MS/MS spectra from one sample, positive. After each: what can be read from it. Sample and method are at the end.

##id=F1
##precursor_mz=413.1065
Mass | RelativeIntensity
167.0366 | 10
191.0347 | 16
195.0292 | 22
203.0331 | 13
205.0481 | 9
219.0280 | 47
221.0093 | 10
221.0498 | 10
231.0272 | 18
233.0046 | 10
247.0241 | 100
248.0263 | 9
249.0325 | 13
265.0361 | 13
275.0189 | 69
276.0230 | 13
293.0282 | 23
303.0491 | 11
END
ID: C18H21O11+; most likely C18H20O11 as [M+H]+. No structure assigned. Estimated probability 0.74. Eluted at 237 s.
Ranked candidates for C18H20O11 [M+H]+: CCOC(=O)C(CC(=O)O)C1c2c(cc(O)c(O)c2O)C(=O)OC1C(=O)OCC: 32% | CCOC(=O)CC(C(=O)O)C1c2c(cc(O)c(O)c2O)C(=O)OC1C(=O)OCC: 16% | something else: 52%
Annotated peaks: 191.0347 = C10H7O4+ | 195.0292 = C9H7O5+ | 203.0331 = C11H7O4+ | 205.0481 = C11H9O4+ | 219.0280 = C11H7O5+ | 231.0272 = C12H7O5+ | 247.0241 = C12H7O6+ | 293.0282 = C13H9O8+ | 303.0491 = C15H11O7+

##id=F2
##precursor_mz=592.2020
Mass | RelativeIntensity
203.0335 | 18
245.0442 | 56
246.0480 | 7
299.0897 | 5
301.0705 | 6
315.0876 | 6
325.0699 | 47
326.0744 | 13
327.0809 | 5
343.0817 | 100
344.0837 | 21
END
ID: Ion formula probably C28H34NO13+. Estimated probability 0.63. Eluted at 177 s.
Annotated peaks: 203.0335 = C11H7O4+ | 245.0442 = C13H9O5+ | 299.0897 = C17H15O5+ | 301.0705 = C16H13O6+ | 325.0699 = C18H13O6+ | 343.0817 = C18H15O7+

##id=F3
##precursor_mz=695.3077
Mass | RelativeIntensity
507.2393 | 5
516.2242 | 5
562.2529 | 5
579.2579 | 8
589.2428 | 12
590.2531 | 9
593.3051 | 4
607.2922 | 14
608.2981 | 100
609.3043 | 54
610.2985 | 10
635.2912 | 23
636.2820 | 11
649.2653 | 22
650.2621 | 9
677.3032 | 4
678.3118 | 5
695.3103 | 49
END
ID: Precursor loses C2H6O to 649.2653, C3H2O3 to 609.3043. Eluted at 559 s.

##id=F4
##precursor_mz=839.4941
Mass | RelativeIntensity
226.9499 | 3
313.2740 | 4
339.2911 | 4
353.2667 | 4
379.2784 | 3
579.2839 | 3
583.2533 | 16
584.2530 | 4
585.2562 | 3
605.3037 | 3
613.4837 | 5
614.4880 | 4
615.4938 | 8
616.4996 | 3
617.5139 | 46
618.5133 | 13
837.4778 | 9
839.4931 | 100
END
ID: Ion formula probably C46H72NaO12+. Estimated probability 0.51. Eluted at 788 s.
Annotated peaks: 313.2740 = C19H37O3+ | 583.2533 = C30H40NaO10+ | 605.3037 = C34H46NaO8+ | 613.4837 = C39H65O5+ | 839.4931 = precursor

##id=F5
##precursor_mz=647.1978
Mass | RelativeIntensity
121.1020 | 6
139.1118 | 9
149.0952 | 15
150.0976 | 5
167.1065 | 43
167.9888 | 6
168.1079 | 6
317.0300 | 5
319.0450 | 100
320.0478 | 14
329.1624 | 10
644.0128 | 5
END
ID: C31H35O15+; most likely C31H34O15 as [M+H]+. No structure assigned. Class: Flavonoids. Estimated probability 0.83. Eluted at 274 s.
Ranked candidates for C31H34O15 [M+H]+: CC(C)(O)C1CC=C(C(=O)OCC2OC(Oc3cc4oc(-c5ccc(O)c(O)c5)c(O)c(=O)c4c(O)c3O)C(O)C(O)C2O)CC1 (in silico): 7% | CC(C)(O)C1CC=C(C(=O)OCC2OC(Oc3cc(O)c4c(=O)c(O)c(-c5ccc(O)c(O)c5)oc4c3O)C(O)C(O)C2O)CC1 (in silico): 3% | something else: 90%
Annotated peaks: 139.1118 = C9H15O+ | 149.0952 = C10H13O+ | 167.1065 = C10H15O2+ | 317.0300 = C15H9O8+ | 319.0450 = C15H11O8+

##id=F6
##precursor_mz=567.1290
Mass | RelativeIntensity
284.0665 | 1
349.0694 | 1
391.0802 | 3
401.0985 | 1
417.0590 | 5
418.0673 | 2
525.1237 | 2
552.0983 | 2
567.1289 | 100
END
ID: Tentatively putraflavone, COc1ccc(-c2cc(=O)c3c(O)cc(O)c(-c4cc(-c5cc(=O)c6c(O)cc(OC)cc6o5)ccc4O)c3o2)cc1 or a related isomer (C32H22O10, [M+H]+). Class: Flavonoids. Estimated probability 0.52. Eluted at 402 s.
Ranked candidates for C32H22O10 [M+H]+: putraflavone, COc1ccc(-c2cc(=O)c3c(O)cc(O)c(-c4cc(-c5cc(=O)c6c(O)cc(OC)cc6o5)ccc4O)c3o2)cc1: 21% | something else: 79%
Annotated peaks: 284.0665 = C16H12O5+• | 349.0694 = C20H13O6+ | 391.0802 = C22H15O7+ | 401.0985 = C24H17O6+ | 417.0590 = C23H13O8+ | 418.0673 = C23H14O8+• | 567.1289 = precursor

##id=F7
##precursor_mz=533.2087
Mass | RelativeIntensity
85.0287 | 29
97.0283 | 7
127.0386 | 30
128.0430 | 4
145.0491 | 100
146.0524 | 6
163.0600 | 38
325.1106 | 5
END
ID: Ion formula probably C20H37O16+. Estimated probability 0.71. Eluted at 26 s.
Ranked candidates for C20H36O16 [M+H]+: Polygalactan, COC1OC(CO)C(OC2OC(CO)C(OC3OC(CO)C(OC)C(O)C3O)C(O)C2O)C(O)C1O: 17% | COC1C(O)C(O)OC(CO)C1OC1OC(CO)C(OC2OC(CO)C(O)C(O)C2O)C(OC)C1O: 5% | COC1OC(COC2OC(CO)C(O)C(O)C2O)C(OC2OC(CO)C(OC)C(O)C2O)C(O)C1O: 3% | something else: 75%
Annotated peaks: 85.0287 = C4H5O2+ | 97.0283 = C5H5O2+ | 127.0386 = C6H7O3+ | 145.0491 = C6H9O4+ | 163.0600 = C6H11O5+ | 325.1106 = C12H21O10+

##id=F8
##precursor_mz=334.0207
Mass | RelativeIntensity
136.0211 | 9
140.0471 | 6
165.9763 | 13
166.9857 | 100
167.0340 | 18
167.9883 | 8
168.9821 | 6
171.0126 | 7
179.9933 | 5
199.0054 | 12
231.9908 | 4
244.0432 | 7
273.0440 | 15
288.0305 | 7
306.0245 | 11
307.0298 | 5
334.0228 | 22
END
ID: Ion formula probably C15H12NO4S2+. Estimated probability 0.67. Eluted at 357 s.
Ranked candidates for C15H11NO4S2 [M+H]+: O=C(CS(=O)c1nc2ccccc2s1)c1ccc(O)c(O)c1: 39% | O=C(CSc1nc2ccccc2s1)OCC(=O)c1ccco1: 7% | something else: 54%
Annotated peaks: 136.0211 = C7H6NS+ | 166.9857 = C7H5NS2+• | 167.0340 = C8H7O4+ | 179.9933 = C8H6NS2+ | 199.0054 = C8H7O4S+ | 244.0432 = C13H10NO2S+ | 273.0440 = C14H11NO3S+• | 288.0305 = C14H10NO4S+ | 306.0245 = C14H12NO3S2+ | 334.0228 = precursor

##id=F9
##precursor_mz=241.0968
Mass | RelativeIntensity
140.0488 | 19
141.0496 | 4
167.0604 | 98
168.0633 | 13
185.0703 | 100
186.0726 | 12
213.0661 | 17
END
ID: Tentatively CCOC(=O)c1cc2c(cn1)[nH]c1ccccc12 (C14H12N2O2, [M+H]+). Estimated probability 0.70. Eluted at 270 s.
Ranked candidates for C14H12N2O2 [M+H]+: CCOC(=O)c1cc2c(cn1)[nH]c1ccccc12: 70% | 1-Ethoxycarbonyl-beta-carboline, CCOC(=O)c1nccc2c1[nH]c1ccccc12: 14% | something else: 16%
Annotated peaks: 140.0488 = C10H6N+ | 167.0604 = C11H7N2+ | 185.0703 = C11H9N2O+ | 213.0661 = C12H9N2O2+

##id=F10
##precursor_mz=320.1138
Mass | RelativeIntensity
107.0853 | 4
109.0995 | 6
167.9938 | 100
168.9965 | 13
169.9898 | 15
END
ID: Ion formula probably C17H22NOS2+. Estimated probability 0.53. Eluted at 429 s.
Annotated peaks: 107.0853 = C8H11+ | 167.9938 = C7H6NS2+

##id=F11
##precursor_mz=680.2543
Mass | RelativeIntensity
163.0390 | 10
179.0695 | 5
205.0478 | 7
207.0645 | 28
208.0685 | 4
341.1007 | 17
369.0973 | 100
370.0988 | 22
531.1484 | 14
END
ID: Ion formula probably C32H42NO15+. Estimated probability 0.79. Eluted at 212 s.
Annotated peaks: 163.0390 = C9H7O3+ | 179.0695 = C10H11O3+ | 205.0478 = C11H9O4+ | 207.0645 = C11H11O4+ | 341.1007 = C19H17O6+ | 369.0973 = C20H17O7+ | 531.1484 = C26H27O12+

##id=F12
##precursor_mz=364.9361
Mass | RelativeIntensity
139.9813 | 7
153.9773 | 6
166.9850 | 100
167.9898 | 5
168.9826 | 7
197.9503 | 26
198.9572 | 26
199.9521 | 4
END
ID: Reads as inorganic or metal-containing ion. Estimated probability 0.80. Eluted at 484 s.

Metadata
Source given for the study: food metagenome
Mass spectrometer: maXis
Sample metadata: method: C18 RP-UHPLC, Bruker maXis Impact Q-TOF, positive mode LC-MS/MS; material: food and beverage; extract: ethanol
Project: Global Foodomics dataset 3500
MassIVE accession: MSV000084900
